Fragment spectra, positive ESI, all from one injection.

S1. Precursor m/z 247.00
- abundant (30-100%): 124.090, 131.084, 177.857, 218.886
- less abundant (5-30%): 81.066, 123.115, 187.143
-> Likely inorganic or metal-containing ion. This scan alone may not settle the call. RT = 16.7 min

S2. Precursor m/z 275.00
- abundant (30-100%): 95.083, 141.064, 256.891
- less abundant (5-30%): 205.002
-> Likely inorganic or metal-containing ion. This scan alone may not settle the call. RT = 16.7 min

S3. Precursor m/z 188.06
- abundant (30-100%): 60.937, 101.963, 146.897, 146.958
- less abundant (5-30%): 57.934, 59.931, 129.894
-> Likely inorganic or metal-containing ion. RT = 16.7 min

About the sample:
Organism or sample type: Mus musculus
MS platform: ABI Sciex 5600 TripleTOF
Treatment: none (chow diet)
Material: serum
Genotype: wild type
Sample: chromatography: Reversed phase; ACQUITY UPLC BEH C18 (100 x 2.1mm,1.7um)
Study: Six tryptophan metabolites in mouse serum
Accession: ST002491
